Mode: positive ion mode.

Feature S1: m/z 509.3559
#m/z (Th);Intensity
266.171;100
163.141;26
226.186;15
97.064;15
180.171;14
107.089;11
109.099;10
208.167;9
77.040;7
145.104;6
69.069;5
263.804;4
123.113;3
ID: Best ion formula, uncertain: C26H50N2NaO6+. Another ion of the same compound would help confirm this. Confidence 0.75. Retention 20.0 min.
Peak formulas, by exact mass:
- m/z 69.069 C5H9+
- m/z 97.064 C6H9O+
- m/z 180.171 C10H23NNa+
- m/z 208.167 C11H23NNaO+
- m/z 266.171 C13H25NNaO3+

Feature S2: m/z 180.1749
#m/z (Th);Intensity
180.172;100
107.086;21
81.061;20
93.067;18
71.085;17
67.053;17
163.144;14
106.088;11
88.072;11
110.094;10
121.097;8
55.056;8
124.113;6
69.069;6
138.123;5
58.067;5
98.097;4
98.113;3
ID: Low-mass fragments fit 98.097 C6H12N+, 71.085 C5H11+, 69.069 C5H9+. No confident formula. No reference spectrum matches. Retention 20.1 min.

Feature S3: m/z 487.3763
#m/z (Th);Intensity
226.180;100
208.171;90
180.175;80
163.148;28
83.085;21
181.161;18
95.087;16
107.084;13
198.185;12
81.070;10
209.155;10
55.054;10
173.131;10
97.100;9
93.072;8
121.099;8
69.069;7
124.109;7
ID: Best ion formula, uncertain: C26H51N2O6+. Confidence 0.81. Retention 20.1 min.
Peak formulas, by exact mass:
- m/z 55.054 C4H7+
- m/z 69.069 C5H9+
- m/z 81.070 C6H9+
- m/z 83.085 C6H11+
- m/z 107.084 C8H11+
- m/z 163.148 C12H19+
- m/z 173.131 C13H17+
- m/z 180.175 C12H22N+
- m/z 198.185 C12H24NO+
- m/z 226.180 C13H24NO2+

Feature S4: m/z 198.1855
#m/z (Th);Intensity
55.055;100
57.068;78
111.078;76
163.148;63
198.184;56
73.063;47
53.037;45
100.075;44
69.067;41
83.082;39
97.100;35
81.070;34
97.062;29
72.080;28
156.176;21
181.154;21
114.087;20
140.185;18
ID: The ion is C12H24NO+. This scan alone may not settle the call. Much of the strong signal is not assigned to this ion. Retention 20.1 min.

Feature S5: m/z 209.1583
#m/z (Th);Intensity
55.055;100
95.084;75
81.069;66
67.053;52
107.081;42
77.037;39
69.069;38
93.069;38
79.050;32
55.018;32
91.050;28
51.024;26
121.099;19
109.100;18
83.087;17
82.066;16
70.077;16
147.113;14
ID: Low-mass fragments fit 107.081 C3H11N2O2+. No confident formula. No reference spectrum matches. Retention 20.3 min.

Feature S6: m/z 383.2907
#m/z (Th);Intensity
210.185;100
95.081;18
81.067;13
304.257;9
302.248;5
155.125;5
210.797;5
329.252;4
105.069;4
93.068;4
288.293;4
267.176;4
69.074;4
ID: Best ion formula, uncertain: C21H39N2O4+. Confidence 0.81. Retention 20.4 min.
Peak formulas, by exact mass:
- m/z 105.069 C8H9+
- m/z 210.185 C13H24NO+
- m/z 302.248 C20H32NO+ (CH7NO3 lost)

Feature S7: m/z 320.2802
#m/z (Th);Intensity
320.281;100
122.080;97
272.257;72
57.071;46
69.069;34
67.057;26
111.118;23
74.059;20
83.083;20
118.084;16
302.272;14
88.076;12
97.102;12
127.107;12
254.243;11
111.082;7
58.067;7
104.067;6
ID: Low-mass fragments fit 122.080 C4H12NO3+, 97.102 C7H13+, 88.076 C4H10NO+, 74.059 C3H8NO+, 69.069 C5H9+. No confident formula. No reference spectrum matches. Retention 20.5 min.

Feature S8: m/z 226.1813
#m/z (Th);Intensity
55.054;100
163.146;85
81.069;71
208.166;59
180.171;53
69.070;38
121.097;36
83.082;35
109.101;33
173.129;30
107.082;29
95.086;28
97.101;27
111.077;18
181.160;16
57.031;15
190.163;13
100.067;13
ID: The ion is C13H24NO2+. This scan alone may not settle the call. Much of the strong signal is not assigned to this ion. Retention 20.6 min.

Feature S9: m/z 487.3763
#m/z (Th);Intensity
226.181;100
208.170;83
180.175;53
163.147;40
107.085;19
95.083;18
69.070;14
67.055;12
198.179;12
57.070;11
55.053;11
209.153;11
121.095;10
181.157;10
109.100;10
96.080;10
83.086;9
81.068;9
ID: Best ion formula, uncertain: C26H51N2O6+. Confidence 0.81. Retention 20.6 min.
Peak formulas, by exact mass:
- m/z 57.070 C4H9+
- m/z 67.055 C5H7+
- m/z 69.070 C5H9+
- m/z 83.086 C6H11+
- m/z 96.080 C6H10N+
- m/z 107.085 C8H11+
- m/z 163.147 C12H19+
- m/z 180.175 C12H22N+
- m/z 208.170 C13H22NO+
- m/z 209.153 C13H21O2+

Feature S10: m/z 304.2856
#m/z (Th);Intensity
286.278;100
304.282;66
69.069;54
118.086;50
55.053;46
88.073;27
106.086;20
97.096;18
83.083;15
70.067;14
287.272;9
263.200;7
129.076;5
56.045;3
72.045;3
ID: The ion is C17H38NO3+. This scan alone may not settle the call. Retention 20.6 min.

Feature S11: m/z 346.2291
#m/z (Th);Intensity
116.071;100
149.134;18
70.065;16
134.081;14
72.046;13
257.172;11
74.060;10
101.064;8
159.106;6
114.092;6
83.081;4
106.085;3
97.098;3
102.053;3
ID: Low-mass fragments fit 134.081 C5H12NO3+, 116.071 C5H10NO2+, 114.092 C6H12NO+, 74.060 C3H8NO+, 70.065 C4H8N+. No confident formula. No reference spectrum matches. Retention 20.7 min.

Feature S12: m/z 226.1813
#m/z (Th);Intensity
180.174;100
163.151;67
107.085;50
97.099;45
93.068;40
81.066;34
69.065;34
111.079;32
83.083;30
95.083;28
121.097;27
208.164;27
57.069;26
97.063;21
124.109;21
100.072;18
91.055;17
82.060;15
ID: The ion is C13H24NO2+. This scan alone may not settle the call. Much of the strong signal is not assigned to this ion. Retention 21.2 min.

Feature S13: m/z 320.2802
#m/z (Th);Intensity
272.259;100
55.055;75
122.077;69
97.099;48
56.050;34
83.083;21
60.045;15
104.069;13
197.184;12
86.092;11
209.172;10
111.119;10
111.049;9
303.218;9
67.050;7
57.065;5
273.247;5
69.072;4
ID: Best ion formula, uncertain: C17H38NO4+. Retention 21.3 min.

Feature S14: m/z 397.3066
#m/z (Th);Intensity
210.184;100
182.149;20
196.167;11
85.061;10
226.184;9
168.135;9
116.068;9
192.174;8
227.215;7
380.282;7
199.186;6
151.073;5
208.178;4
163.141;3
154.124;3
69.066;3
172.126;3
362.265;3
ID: Best ion formula, uncertain: C22H41N2O4+. Confidence 0.89. Retention 21.3 min.
Ranked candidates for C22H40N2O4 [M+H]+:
- 2-[[(Z)-13-(heptanoylamino)tridec-8-enoyl]amino]acetic acid, CCCCCCC(=O)NCCCCC=CCCCCCCC(=O)NCC(=O)O (0.12)
- none of these (0.88)
Peak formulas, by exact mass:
- m/z 192.174 C13H22N+
- m/z 210.184 C13H24NO+

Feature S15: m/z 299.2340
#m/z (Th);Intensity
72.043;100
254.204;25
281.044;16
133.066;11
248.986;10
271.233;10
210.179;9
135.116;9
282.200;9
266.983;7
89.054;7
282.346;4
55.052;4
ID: Best ion formula, uncertain: C16H31N2O3+. This scan alone may not settle the call. Confidence 0.75. Retention 21.4 min.
Peak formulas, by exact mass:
- m/z 72.043 C3H6NO+
- m/z 135.116 C10H15+

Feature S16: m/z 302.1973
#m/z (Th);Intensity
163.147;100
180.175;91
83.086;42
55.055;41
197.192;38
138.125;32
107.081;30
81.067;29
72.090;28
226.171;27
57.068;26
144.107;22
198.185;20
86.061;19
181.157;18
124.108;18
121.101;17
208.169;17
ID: The ion is C15H28NO5+. This scan alone may not settle the call. Retention 21.5 min.

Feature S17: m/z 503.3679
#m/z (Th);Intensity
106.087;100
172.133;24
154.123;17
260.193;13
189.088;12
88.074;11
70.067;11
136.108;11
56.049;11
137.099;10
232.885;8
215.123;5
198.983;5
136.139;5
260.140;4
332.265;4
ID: Low-mass fragments fit 154.123 C9H16NO+, 106.087 C4H12NO2+, 56.049 C3H6N+. No confident formula. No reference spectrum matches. Retention 21.5 min.

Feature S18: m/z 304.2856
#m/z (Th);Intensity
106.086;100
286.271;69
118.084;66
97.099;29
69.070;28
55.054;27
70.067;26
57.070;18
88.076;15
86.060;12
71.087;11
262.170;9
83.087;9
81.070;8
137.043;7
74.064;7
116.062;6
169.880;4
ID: Low-mass fragments fit 106.086 C4H12NO2+, 88.076 C4H10NO+, 86.060 C4H8NO+, 81.070 C6H9+, 69.070 C5H9+, 57.070 C4H9+, 55.054 C4H7+. No confident formula. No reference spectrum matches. Retention 22.0 min.

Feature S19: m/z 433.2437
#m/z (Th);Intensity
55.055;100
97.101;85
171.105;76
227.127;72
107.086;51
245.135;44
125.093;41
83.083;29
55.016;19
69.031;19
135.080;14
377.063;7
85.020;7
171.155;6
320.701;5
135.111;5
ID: Best ion formula, uncertain: C21H37O9+. This scan alone may not settle the call. Confidence 0.77. Retention 22.1 min.
Peak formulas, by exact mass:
- m/z 55.055 C4H7+
- m/z 97.101 C7H13+
- m/z 107.086 C8H11+
- m/z 135.080 C9H11O+
- m/z 227.127 C12H19O4+

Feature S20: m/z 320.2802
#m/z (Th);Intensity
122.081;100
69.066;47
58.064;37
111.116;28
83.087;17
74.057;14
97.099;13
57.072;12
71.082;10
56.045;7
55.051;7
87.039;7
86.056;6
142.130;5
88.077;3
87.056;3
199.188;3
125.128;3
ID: Best ion formula, uncertain: C17H38NO4+. This scan alone may not settle the call. Retention 22.3 min.

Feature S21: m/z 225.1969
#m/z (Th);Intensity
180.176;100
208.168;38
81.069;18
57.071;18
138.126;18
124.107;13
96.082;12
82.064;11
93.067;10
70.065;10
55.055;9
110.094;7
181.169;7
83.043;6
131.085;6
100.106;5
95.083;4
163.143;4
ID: The ion is C13H25N2O+. This scan alone may not settle the call. Retention 22.3 min.

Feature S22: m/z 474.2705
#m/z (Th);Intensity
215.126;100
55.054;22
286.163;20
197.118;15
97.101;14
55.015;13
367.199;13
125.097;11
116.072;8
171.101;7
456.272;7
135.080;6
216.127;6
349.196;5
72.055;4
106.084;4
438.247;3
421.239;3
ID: Low-mass fragments fit 97.101 C7H13+, 55.054 C4H7+. No confident formula. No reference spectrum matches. Retention 22.3 min.

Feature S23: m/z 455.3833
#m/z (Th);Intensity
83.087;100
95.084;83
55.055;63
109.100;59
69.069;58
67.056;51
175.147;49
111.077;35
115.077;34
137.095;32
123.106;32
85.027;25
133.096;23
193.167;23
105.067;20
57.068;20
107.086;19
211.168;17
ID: Low-mass fragments fit 133.096 C5H13N2O2+, 109.100 C8H13+, 107.086 C8H11+, 69.069 C5H9+, 55.055 C4H7+. No confident formula. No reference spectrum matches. Retention 22.3 min.

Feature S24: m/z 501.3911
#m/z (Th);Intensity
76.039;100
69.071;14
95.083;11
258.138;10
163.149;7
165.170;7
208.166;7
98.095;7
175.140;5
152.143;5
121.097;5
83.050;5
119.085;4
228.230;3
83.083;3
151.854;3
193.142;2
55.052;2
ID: Best ion formula, uncertain: C27H53N2O6+. This scan alone may not settle the call. Confidence 0.62. Retention 22.4 min.
Peak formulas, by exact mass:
- m/z 76.039 C2H6NO2+
- m/z 98.095 C6H12N+
- m/z 121.097 C4H13N2O2+
- m/z 152.143 C10H18N+

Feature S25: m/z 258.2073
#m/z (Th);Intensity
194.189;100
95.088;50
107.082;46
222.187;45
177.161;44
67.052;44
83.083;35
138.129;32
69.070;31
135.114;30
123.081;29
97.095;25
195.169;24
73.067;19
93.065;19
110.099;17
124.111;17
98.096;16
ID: The ion is C14H28NO3+. Much of the strong signal is not assigned to this ion. Retention 22.4 min.

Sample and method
Instrument: 6530A Q-TOF LC/MS
Study design: Untargeted metabolomics of Vibrio cholerae grown as planktonic cells or biofilm and exposed to a sublethal dose of silver nanoparticles or left unexposed. The design has four groups (growth mode by AgNP exposure) to test whether the metabolic response depends on growth mode.
Run details: run type: pooled QC
Dataset: Vibrio cholerae in planktonic and biofilm growth modes exposed to Ag nanoparticles
MassIVE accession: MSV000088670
